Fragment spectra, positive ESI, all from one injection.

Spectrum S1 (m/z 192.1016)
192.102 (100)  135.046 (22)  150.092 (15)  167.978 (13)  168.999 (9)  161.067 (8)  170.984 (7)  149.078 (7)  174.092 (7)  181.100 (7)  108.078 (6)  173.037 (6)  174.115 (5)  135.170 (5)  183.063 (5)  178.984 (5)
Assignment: Ion formula C11H14NO2+; adduct and structure open. A better scan would help confirm this. It comes off at 2.1 min.

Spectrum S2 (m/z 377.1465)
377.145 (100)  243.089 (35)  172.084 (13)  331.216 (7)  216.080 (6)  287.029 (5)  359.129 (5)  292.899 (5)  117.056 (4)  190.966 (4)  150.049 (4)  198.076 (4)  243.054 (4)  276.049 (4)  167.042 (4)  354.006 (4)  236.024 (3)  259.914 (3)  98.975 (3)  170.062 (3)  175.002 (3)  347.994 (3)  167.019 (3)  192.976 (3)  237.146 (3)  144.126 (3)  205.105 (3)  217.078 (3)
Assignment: [M+H]+ of C17H20N4O6; best candidate, uncertain: Riboflavin, Cc1cc2nc3c(=O)[nH]c(=O)nc-3n(CC(O)C(O)C(O)CO)c2cc1C. Class: Pteridines and derivatives. It comes off at 2.3 min.
Annotated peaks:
  198.076 C9H12NO4+
  216.080 C16H10N+
  243.054 C13H9NO4+•
  243.089 C12H11N4O2+
  276.049 C11H8N4O5+•
  377.145 precursor
Possible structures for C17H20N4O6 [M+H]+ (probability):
  Riboflavin, Cc1cc2nc3c(=O)[nH]c(=O)nc-3n(CC(O)C(O)C(O)CO)c2cc1C (0.56)
  Cc1ccc2c(nc3c(=O)[nH]c(=O)nc-3n2CC(O)C(O)C(O)CO)c1C (0.07)
  not listed (0.37)

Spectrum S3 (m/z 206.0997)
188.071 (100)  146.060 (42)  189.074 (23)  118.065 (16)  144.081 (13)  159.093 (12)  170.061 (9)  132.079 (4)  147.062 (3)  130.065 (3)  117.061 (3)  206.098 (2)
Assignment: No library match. No formula scored well. By mass alone: 144.081 C10H10N+, 118.065 C8H8N+. It comes off at 1.0 min.

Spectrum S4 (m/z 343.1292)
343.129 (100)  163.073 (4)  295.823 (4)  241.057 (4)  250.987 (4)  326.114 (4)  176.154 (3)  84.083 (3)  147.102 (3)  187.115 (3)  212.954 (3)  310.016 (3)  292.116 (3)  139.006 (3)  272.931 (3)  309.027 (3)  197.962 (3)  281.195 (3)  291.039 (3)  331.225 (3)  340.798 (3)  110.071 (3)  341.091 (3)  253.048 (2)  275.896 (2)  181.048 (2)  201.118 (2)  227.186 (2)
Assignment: Ion formula probably C18H19N2O5+. A better scan would help confirm this. It comes off at 2.3 min.

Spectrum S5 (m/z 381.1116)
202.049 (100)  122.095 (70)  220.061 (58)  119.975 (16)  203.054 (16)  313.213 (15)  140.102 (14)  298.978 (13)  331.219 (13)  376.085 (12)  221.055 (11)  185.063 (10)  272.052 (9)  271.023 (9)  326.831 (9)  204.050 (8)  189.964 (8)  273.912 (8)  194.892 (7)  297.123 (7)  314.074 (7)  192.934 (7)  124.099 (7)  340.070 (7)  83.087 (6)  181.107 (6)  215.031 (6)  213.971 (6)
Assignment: Ion formula C12H26N2NaO6S2+; adduct and structure open. It comes off at 0.9 min.

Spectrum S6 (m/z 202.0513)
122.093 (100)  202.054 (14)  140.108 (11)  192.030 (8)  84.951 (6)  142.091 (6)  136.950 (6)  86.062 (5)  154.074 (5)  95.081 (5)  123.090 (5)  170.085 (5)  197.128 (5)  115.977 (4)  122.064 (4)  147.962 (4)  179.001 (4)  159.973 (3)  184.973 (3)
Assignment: Ion formula probably C6H13NNaO3S+. It comes off at 0.9 min.

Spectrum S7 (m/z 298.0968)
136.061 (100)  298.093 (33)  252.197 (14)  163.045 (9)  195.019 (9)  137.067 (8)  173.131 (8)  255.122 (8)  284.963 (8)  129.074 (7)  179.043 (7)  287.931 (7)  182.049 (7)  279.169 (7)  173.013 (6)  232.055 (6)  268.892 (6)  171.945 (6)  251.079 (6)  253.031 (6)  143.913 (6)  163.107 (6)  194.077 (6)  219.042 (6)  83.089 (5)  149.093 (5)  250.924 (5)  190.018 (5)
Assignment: [M+H]+ of C11H15N5O3S; best candidate, uncertain: 5'-methylthioadenosine, CSCC1OC(n2cnc3c(N)ncnc32)C(O)C1O. Class: 5'-deoxyribonucleosides. It comes off at 1.0 min.
Annotated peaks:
  129.074 C7H13S+
  136.061 C5H6N5+
  173.013 C4H5N4O2S+
  182.049 C6H8N5S+
Possible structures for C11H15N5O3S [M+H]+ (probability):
  5'-methylthioadenosine, CSCC1OC(n2cnc3c(N)ncnc32)C(O)C1O (0.56)
  CSC1C(O)C(CO)OC1n1cnc2c(N)ncnc21 (0.04)
  not listed (0.40)

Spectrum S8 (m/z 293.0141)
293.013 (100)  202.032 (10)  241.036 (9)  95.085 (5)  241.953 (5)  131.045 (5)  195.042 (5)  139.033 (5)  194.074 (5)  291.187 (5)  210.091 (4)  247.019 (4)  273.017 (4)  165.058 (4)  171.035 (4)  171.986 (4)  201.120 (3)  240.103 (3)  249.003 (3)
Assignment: Ion formula probably C9H10N4NaO2S2+. A better scan would help confirm this. It comes off at 2.2 min.

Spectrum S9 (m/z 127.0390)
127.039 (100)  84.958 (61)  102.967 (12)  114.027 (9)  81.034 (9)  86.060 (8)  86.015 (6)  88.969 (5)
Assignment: Ion formula probably C6H7O3+. A better scan would help confirm this. It comes off at 1.8 min.

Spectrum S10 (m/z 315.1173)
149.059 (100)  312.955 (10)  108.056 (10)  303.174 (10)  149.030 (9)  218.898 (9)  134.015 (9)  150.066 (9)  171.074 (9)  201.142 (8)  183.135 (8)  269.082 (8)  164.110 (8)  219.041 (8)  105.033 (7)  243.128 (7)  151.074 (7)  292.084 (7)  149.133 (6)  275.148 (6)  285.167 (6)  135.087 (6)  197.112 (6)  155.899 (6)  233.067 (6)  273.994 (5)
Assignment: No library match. No formula scored well. By mass alone: 149.133 C11H17+, 108.056 C5H6N3+. It comes off at 1.2 min.

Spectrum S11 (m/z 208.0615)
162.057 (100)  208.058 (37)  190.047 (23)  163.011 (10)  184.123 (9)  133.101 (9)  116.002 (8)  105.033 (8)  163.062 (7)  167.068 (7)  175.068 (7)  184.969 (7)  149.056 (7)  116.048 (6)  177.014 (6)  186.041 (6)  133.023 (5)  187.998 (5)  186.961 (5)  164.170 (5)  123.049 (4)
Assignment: Ion formula C10H10NO4+; adduct and structure open. A better scan would help confirm this. It comes off at 1.5 min.

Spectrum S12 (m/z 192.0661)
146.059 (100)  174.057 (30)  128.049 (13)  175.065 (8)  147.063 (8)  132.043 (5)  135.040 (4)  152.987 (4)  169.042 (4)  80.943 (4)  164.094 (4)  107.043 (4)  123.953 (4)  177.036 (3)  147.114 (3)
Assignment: [M+H]+ of C10H9NO3; best candidate, uncertain: (2-oxo-2,3-dihydro-1H-indol-3-yl)acetic acid, O=C(O)CC1C(O)=Nc2ccccc21. A better scan would help confirm this. It comes off at 2.2 min.
Annotated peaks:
  128.049 C9H6N+
  146.059 C9H8NO+
Possible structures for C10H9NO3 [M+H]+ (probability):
  (2-oxo-2,3-dihydro-1H-indol-3-yl)acetic acid, O=C(O)CC1C(O)=Nc2ccccc21 (0.57)
  5-hydroxyindole-3-acetic acid, O=C(O)Cc1c[nH]c2ccc(O)cc12 (0.04)
  not listed (0.39)

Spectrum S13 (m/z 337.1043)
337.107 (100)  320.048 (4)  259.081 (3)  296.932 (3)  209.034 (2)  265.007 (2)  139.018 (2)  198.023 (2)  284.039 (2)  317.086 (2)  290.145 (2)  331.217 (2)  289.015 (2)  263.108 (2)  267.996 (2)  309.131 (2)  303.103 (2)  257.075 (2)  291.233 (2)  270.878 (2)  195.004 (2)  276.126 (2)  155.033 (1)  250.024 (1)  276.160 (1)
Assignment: Ion formula probably C18H18NaO5+. This ion alone may not settle the call. It comes off at 0.6 min.

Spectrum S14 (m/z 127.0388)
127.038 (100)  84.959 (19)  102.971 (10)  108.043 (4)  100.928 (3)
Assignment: Ion formula probably C6H7O3+. A better scan would help confirm this. It comes off at 0.7 min.

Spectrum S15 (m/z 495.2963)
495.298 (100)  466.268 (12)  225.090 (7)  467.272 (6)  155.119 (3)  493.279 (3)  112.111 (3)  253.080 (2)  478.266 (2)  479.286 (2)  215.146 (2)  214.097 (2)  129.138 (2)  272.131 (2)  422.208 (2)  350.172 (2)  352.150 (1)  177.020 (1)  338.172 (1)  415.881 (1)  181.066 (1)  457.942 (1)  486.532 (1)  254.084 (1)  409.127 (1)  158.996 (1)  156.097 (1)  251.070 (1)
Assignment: Likely formula C28H38N4O4 ([M+H]+, ion C28H39N4O4+). A better scan would help confirm this. It comes off at 2.3 min.
Annotated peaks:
  112.111 C7H14N+
  129.138 C7H17N2+
  155.119 C8H15N2O+
  181.066 C13H9O+
  214.097 C12H12N3O+
  225.090 C13H11N3O+•
  251.070 C16H11O3+
  272.131 C19H16N2+•
  422.208 C24H28N3O4+
  466.268 C27H36N3O4+
  495.298 precursor
Possible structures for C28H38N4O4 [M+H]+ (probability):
  O=C1CC(c2ccc(O)cc2)NCCCNCCCCN(C(=O)C=Cc2ccc(O)cc2)CCCN1 (0.08)
  O=C1CC2NCCCNCCCCN(CCCN1)C(=O)CCc1ccc(O)c(c1)Oc1ccc2cc1 (in silico) (0.07)
  not listed (0.85)

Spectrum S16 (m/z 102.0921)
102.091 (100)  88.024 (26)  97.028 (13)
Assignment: Ion formula probably C5H12NO+. A better scan would help confirm this. It comes off at 0.8 min.

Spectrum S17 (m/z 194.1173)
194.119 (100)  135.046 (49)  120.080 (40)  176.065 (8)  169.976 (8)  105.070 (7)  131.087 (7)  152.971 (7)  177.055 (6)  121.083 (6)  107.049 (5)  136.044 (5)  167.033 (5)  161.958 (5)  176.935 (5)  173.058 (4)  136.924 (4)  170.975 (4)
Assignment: Ion formula C11H16NO2+; adduct and structure open. A better scan would help confirm this. It comes off at 2.3 min.

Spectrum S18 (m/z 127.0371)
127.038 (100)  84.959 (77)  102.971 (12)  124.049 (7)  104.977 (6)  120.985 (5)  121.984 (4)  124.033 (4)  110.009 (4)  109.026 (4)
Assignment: Reads as inorganic or metal-containing ion. It comes off at 1.2 min.

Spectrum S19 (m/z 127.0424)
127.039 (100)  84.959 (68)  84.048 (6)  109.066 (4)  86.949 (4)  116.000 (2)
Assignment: Reads as inorganic or metal-containing ion. A better scan would help confirm this. It comes off at 1.3 min.

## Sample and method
Sample origin: Homo sapiens
Mass spectrometer: impact
This injection: extract: ethanol-water (9:1); time: day 12; method: C18 reverse phase, ESI positive, Maxis Impact HD; material: feces; clinical group: healthy
Project: Malawi Legume Study
Keywords: Stool, metabolomics
